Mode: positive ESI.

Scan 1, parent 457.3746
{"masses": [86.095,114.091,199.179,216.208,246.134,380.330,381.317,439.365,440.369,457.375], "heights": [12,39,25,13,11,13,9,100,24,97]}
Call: Ranked ion formulas (unconfirmed): C24H49N4O4+ (72% of fragment height). Top candidate: [M+H]+ of C24H48N4O4. If C24H49N4O4+: fragment formulas: 439.365 C24H47N4O3+, 199.179 C11H23N2O+, 114.091 C6H12NO+. Eluted at 3.2 min.

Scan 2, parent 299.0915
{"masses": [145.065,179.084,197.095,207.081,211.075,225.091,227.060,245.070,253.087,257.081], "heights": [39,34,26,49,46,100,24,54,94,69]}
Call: The ion is C17H15O5+. A better scan would help confirm this. Eluted at 3.5 min.

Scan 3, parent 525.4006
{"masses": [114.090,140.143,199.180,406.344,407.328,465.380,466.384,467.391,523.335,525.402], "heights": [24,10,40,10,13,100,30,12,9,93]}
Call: By mass alone: 140.143 C9H18N+. Eluted at 4.1 min.

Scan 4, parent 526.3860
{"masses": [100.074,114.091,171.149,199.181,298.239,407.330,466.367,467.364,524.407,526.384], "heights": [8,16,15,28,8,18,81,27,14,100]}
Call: By mass alone: 171.149 C9H19N2O+, 114.091 C6H12NO+. Eluted at 4.5 min.

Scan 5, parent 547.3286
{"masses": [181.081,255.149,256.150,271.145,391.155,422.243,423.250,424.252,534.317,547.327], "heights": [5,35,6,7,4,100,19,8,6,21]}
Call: Ion C32H43N4O4+, likely [M+H]+ of C32H42N4O4; structure open. Class: Tetrapyrroles and derivatives. (p = 0.79). Eluted at 5.2 min.
Assigned peaks: 547.327 precursor; 423.250 C27H35O4+; 422.243 C25H32N3O3+; 255.149 C16H19N2O+

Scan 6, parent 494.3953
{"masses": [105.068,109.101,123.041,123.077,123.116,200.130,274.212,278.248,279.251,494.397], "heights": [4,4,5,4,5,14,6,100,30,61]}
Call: Ranked ion formulas (unconfirmed): C28H52N3O4+ (66% of fragment height). Eluted at 5.3 min.

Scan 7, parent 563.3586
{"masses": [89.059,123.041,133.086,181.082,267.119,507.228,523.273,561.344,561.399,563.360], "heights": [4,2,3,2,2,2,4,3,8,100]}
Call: By mass alone: 133.086 C6H13O3+, 89.059 C4H9O2+. Eluted at 7.2 min.

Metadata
Organism or sample type: Ceratotherium simum simum
MS platform: maXis
Preparation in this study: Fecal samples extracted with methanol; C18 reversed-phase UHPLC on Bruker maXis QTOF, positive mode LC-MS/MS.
This injection: method: C18 UHPLC, Bruker maXis QTOF, positive mode; material: feces; extract: methanol
Project: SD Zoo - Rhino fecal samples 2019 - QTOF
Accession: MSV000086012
